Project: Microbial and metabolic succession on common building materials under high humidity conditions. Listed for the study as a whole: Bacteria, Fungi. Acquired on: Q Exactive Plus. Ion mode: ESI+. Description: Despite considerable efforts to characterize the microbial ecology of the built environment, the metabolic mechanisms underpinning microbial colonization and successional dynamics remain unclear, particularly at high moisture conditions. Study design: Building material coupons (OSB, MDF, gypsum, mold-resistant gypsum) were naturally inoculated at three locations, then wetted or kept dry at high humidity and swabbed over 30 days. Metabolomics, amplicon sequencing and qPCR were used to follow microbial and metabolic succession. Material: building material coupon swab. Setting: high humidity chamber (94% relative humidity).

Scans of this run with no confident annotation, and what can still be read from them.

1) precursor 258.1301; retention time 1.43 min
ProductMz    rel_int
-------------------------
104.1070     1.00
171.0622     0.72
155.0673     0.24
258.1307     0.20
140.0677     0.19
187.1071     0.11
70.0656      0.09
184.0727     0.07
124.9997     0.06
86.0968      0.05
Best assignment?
Best ion formula, uncertain: C10H21NNaO5+. Another ion of the same compound would help confirm this.
Peak assignments: 258.1307: C10H21NNaO5+ precursor; 171.0622: C6H12NaO4+ loss of C4H9NO; 155.0673: C6H12NaO3+ loss of C4H9NO2; 140.0677: C5H11NNaO2+ loss of C5H10O3; 104.1070: C5H14NO+ loss of C5H7NaO4; 86.0968: C5H12N+ loss of C5H9NaO5; 70.0656: C4H8N+ loss of C6H13NaO5

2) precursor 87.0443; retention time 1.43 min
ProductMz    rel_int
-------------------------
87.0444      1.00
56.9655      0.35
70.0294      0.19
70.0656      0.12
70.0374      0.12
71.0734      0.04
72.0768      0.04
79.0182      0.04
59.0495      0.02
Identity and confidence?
Fragments with one fitting formula: 59.0495 C3H7O+. No formula scored well. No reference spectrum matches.

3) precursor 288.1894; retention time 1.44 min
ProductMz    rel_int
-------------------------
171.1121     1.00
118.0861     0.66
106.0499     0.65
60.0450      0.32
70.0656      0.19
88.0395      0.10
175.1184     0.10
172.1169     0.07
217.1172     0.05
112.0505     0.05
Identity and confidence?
Best ion formula, uncertain: C13H26N3O4+. This scan alone may not settle the call.
Peak assignments: 217.1172: C9H17N2O4+ loss of C4H9N; 171.1121: C8H15N2O2+ loss of C5H11NO2; 118.0861: C5H12NO2+ loss of C8H14N2O2; 112.0505: C4H6N3O+ loss of C9H20O3; 106.0499: C3H8NO3+ loss of C10H18N2O; 88.0395: C3H6NO2+; 70.0656: C4H8N+; 60.0450: C2H6NO+
Structure candidates for C13H25N3O4 [M+H]+, most likely first: N1-acetyl,N8-succinylspermidine, CC(=O)NCCCNCCCCNC(=O)CCC(=O)O: 0.39; N1-succinyl,N8-acetylspermidine, CC(=O)NCCCCNCCCNC(=O)CCC(=O)O: 0.03; something else: 0.58

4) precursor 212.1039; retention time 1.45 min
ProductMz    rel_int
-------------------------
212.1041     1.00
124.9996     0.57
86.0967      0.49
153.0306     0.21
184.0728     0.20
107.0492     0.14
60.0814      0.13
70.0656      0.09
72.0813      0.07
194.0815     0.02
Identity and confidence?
[M]+ of C7H19NO4P, probably 2-[ethoxy(hydroxy)phosphoryl]oxyethyl-trimethylazanium, CCOP(=O)(O)OCC[N+](C)(C)C.
Peak assignments: 212.1041: C7H19NO4P+ precursor; 184.0728: C5H15NO4P+ phosphocholine head group; 153.0306: C4H10O4P+ (piece *CCOP(=O)(O)OCC); 124.9996: C2H6O4P+ loss of C5H13N; 107.0492: C7H7O+ loss of H12NO3P; 86.0967: C5H12N+ loss of C2H7O4P; 72.0813: C4H10N+ loss of C3H9O4P; 70.0656: C4H8N+ loss of C3H11O4P; 60.0814: C3H10N+ protonated trimethylamine
Structure candidates for C7H19NO4P [M]+, most likely first: 2-[ethoxy(hydroxy)phosphoryl]oxyethyl-trimethylazanium, CCOP(=O)(O)OCC[N+](C)(C)C: 0.77; something else: 0.23

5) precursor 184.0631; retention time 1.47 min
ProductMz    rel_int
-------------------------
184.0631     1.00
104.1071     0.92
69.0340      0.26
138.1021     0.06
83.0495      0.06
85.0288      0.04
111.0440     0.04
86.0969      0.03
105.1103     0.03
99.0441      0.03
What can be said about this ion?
Best ion formula, uncertain: C5H14NO4S+.
Peak assignments: 184.0631: C5H14NO4S+ precursor; 104.1071: C5H14NO+ loss of SO3; 85.0288: C4H5O2+ loss of CH9NO2S; 83.0495: C5H7O+ loss of H7NO3S; 69.0340: C4H5O+ loss of CH9NO3S

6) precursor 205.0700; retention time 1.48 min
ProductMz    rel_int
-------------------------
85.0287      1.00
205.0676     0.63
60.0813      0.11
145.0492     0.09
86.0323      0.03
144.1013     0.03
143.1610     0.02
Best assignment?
Fragments with one fitting formula: 85.0287 C4H5O2+. Possible markers: 85.0287 (the acylcarnitine marker). No formula scored well. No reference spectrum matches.

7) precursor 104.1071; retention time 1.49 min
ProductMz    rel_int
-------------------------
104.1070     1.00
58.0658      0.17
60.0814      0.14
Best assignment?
Ion formula C5H14NO+; adduct and structure open. Possibly formed in the source.
Peak assignments: 104.1070: C5H14NO+ precursor; 60.0814: C3H10N+ loss of C2H4O; 58.0658: C3H8N+ loss of C2H6O

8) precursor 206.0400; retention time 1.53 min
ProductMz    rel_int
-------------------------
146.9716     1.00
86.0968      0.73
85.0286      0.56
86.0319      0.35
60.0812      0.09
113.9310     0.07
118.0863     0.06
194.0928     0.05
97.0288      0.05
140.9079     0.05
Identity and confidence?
No formula scored well. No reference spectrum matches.

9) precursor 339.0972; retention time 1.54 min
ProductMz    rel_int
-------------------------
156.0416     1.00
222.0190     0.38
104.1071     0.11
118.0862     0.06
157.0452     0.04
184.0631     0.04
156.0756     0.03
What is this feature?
Fragments with one fitting formula: 118.0862 C5H12NO2+, 104.1071 C5H14NO+. No formula scored well. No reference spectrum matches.

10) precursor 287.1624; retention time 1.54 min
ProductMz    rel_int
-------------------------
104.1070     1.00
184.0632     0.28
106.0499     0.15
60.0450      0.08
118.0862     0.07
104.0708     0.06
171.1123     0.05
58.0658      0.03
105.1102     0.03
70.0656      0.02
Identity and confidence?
Fragments with one fitting formula: 104.1070 C5H14NO+, 60.0450 C2H6NO+. Possible markers: 104.1070 (choline). No formula scored well. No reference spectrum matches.

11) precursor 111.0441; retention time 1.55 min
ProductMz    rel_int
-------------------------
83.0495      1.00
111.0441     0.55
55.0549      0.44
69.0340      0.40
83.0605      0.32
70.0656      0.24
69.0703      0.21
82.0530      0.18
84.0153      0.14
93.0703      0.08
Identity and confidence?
Losses from the precursor: CO to 83.0495, C2H2O to 69.0340. Fragments with one fitting formula: 83.0495 C5H7O+, 69.0340 C4H5O+. No formula scored well. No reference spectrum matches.

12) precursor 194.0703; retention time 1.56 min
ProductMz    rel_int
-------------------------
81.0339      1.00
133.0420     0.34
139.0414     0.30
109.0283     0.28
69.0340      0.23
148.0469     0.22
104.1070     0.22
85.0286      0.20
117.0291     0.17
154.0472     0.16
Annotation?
Fragments with one fitting formula: 85.0286 C4H5O2+, 69.0340 C4H5O+. No formula scored well. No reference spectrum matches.

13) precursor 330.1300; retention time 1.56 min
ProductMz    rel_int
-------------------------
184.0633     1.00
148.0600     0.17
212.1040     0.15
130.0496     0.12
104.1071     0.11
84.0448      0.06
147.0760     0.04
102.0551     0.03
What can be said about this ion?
Fragments with one fitting formula: 130.0496 C5H8NO3+, 104.1071 C5H14NO+, 84.0448 C4H6NO+. No formula scored well. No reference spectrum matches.

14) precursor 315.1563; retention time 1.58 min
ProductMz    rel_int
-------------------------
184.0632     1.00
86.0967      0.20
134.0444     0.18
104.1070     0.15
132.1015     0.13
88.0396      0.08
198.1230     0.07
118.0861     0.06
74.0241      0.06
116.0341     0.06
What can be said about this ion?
Fragments with one fitting formula: 132.1015 C6H14NO2+, 118.0861 C5H12NO2+, 116.0341 C4H6NO3+, 104.1070 C5H14NO+, 88.0396 C3H6NO2+, 86.0967 C5H12N+, 74.0241 C2H4NO2+. Possible markers: 104.1070 (choline), 86.0967 (leucine or isoleucine immonium). No formula scored well. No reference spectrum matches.

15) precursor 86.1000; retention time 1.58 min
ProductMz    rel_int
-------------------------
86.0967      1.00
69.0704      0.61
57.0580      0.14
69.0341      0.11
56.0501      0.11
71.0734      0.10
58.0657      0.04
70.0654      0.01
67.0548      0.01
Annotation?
No formula scored well. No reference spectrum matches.

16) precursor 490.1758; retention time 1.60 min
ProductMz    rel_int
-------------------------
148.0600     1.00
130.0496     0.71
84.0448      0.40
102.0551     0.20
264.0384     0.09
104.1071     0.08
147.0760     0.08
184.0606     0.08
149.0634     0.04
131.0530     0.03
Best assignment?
Reads as magnesium adduct ion (MgC17H30N4O11+).

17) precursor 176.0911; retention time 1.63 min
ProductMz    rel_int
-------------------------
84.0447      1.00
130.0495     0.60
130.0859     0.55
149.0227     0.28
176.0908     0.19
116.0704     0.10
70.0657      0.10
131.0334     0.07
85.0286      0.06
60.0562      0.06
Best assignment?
[M+H]+ of C7H13NO4, probably Poly(gamma-ethyl L-glutamate), CCOC(=O)CCC(N)C(=O)O.
Peak assignments: 176.0908: C7H14NO4+ precursor; 131.0334: C5H7O4+ loss of C2H7N; 130.0859: C6H12NO2+ loss of CH2O2; 130.0495: C5H8NO3+ loss of C2H6O; 116.0704: C5H10NO2+ loss of C2H4O2; 85.0286: C4H5O2+ loss of C3H9NO2; 84.0447: C4H6NO+ loss of C3H8O3; 70.0657: C4H8N+ loss of C3H6O4
Structure candidates for C7H13NO4 [M+H]+, most likely first: Poly(gamma-ethyl L-glutamate), CCOC(=O)CCC(N)C(=O)O: 0.75; something else: 0.25

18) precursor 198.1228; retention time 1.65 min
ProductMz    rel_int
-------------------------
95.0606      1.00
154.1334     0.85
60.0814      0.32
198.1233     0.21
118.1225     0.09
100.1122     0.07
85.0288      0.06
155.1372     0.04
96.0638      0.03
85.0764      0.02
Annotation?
[M+H]+ of C9H15N3O2; best candidate, uncertain: Hercynine, C[N+](C)(C)C(Cc1cnc[nH]1)C(=O)[O-].
Peak assignments: 198.1233: C9H16N3O2+ precursor; 154.1334: C8H16N3+ loss of CO2; 100.1122: C6H14N+ loss of C3H2N2O2; 95.0606: C5H7N2+ loss of C4H9NO2; 85.0288: C4H5O2+ loss of C5H11N3; 60.0814: C3H10N+ loss of C6H6N2O2
Structure candidates for C9H15N3O2 [M+H]+, most likely first: Hercynine, C[N+](C)(C)C(Cc1cnc[nH]1)C(=O)[O-]: 0.70; something else: 0.30

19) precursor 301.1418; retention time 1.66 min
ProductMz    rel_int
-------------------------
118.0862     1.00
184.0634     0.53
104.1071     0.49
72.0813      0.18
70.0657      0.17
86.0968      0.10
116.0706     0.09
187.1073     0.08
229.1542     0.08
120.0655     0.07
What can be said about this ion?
Fragments with one fitting formula: 120.0655 C4H10NO3+, 118.0862 C5H12NO2+, 116.0706 C5H10NO2+, 104.1071 C5H14NO+, 86.0968 C5H12N+, 72.0813 C4H10N+, 70.0657 C4H8N+. Possible markers: 104.1071 (choline), 70.0657 (proline immonium). No formula scored well. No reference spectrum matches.

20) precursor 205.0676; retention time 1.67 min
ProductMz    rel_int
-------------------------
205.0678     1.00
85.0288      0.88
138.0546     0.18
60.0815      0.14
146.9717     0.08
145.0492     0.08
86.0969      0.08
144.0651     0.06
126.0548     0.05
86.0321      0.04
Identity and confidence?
Likely Mannitol, OCC(O)C(O)C(O)C(O)CO or a close isomer (C6H14O6, [M+Na]+).
Peak assignments: 205.0678: C6H14NaO6+ precursor; 145.0492: C6H9O4+ loss of H5NaO2; 85.0288: C4H5O2+ loss of C2H9NaO4
Structure candidates for C6H14O6 [M+Na]+, most likely first: Mannitol, OCC(O)C(O)C(O)C(O)CO: 0.88; something else: 0.12

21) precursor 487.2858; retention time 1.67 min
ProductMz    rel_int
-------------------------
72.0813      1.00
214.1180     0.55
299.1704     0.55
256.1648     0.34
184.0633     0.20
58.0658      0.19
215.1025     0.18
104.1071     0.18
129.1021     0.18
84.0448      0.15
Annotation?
Best ion formula, uncertain: C21H39N6O7+.
Peak assignments: 299.1704: C13H23N4O4+ loss of C8H16N2O3; 256.1648: C12H22N3O3+; 215.1025: C9H15N2O4+; 214.1180: C9H16N3O3+; 184.0633: C11H8N2O+•; 129.1021: C6H13N2O+; 104.1071: C5H14NO+; 84.0448: C4H6NO+; 72.0813: C4H10N+; 58.0658: C3H8N+

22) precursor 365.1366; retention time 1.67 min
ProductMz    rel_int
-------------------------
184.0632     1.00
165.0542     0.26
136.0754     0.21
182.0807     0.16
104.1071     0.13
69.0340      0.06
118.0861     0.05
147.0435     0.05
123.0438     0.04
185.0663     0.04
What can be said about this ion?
Fragments with one fitting formula: 136.0754 C8H10NO+, 118.0861 C5H12NO2+, 104.1071 C5H14NO+, 69.0340 C4H5O+. Possible markers: 136.0754 (tyrosine immonium). Candidate ion formulas, none certain: C14H25N2O7S+ 0.25. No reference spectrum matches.

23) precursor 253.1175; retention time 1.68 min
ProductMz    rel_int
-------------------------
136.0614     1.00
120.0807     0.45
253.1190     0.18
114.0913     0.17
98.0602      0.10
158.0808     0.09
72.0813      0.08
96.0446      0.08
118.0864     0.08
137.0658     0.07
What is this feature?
Ion formula C12H17N2O4+; adduct and structure open.

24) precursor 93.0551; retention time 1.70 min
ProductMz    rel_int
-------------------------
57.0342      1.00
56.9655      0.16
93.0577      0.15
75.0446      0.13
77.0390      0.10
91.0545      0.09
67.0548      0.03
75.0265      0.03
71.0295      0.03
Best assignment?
Losses from the precursor: H2O to 75.0446, 2 H2O to 57.0342. Fragments with one fitting formula: 75.0446 C3H7O2+. No formula scored well. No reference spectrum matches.

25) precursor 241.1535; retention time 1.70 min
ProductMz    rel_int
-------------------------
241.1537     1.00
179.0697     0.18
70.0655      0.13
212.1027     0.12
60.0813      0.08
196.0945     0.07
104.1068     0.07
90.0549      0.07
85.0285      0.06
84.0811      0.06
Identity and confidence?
Ion formula C12H21N2O3+; adduct and structure open. This scan alone may not settle the call.
Peak assignments: 241.1537: C12H21N2O3+ precursor; 104.1068: C5H14NO+ loss of C7H7NO2; 90.0549: C3H8NO2+ loss of C9H13NO; 85.0285: C4H5O2+ loss of C8H16N2O; 84.0811: C5H10N+ loss of C7H11NO3; 70.0655: C4H8N+ loss of C8H13NO3; 60.0813: C3H10N+ loss of C9H11NO3

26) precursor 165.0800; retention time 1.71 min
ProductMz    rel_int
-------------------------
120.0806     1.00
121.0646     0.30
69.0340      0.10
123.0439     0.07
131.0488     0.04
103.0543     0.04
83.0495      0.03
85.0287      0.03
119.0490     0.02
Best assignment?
Fragments with one fitting formula: 123.0439 C7H7O2+, 121.0646 C8H9O+, 120.0806 C8H10N+. Possible markers: 120.0806 (phenylalanine immonium). No formula scored well. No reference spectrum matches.

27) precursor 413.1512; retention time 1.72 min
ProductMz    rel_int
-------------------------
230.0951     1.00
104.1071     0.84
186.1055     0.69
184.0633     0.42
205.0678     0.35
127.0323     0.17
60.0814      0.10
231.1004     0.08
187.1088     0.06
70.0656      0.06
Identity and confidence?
Fragments with one fitting formula: 104.1071 C5H14NO+, 70.0656 C4H8N+, 60.0814 C3H10N+. Possible markers: 104.1071 (choline). No formula scored well. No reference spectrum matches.

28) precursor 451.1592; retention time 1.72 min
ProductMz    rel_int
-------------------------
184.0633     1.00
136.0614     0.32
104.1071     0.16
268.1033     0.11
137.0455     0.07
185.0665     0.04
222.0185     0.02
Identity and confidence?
Fragments with one fitting formula: 137.0455 C5H5N4O+, 136.0614 C5H6N5+, 104.1071 C5H14NO+. Possible markers: 136.0614 (protonated adenine), 104.1071 (choline). No formula scored well. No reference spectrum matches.

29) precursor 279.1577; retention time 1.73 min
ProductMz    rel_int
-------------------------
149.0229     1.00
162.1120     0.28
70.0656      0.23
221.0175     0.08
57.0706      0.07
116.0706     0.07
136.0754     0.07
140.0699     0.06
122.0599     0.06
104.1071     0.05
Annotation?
Fragments with one fitting formula: 116.0706 C5H10NO2+, 70.0656 C4H8N+. Possible markers: 70.0656 (proline immonium). No formula scored well. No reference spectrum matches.

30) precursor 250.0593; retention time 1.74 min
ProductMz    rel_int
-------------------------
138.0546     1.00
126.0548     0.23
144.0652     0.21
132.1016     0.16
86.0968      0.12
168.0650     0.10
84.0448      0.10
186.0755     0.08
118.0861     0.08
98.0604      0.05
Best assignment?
Ion formula C7H18KNO4P+; adduct and structure open. Another ion of the same compound would help confirm this.

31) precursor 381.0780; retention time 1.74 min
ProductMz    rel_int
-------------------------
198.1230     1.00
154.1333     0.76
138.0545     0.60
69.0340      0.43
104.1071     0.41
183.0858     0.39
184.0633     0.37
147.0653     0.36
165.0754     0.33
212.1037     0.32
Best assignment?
Fragments with one fitting formula: 154.1333 C8H16N3+, 138.0545 C7H8NO2+, 104.1071 C5H14NO+, 69.0340 C4H5O+. Possible markers: 104.1071 (choline). No formula scored well. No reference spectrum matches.

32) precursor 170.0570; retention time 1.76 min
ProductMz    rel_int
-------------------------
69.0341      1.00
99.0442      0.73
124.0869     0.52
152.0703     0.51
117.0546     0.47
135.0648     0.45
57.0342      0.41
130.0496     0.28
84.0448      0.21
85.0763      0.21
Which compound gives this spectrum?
Best ion formula, uncertain: C6H13KNO2+. Another ion of the same compound would help confirm this.

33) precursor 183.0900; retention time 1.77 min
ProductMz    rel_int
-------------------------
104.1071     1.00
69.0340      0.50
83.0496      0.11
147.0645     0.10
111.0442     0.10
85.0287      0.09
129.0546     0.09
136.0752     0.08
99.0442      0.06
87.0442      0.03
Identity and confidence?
Fragments with one fitting formula: 129.0546 C6H9O3+, 111.0442 C6H7O2+, 104.1071 C5H14NO+. Possible markers: 104.1071 (choline). No formula scored well. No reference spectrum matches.

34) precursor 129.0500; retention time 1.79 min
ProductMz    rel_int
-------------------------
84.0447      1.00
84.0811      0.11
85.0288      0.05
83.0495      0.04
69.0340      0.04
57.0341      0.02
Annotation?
No formula scored well. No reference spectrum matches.
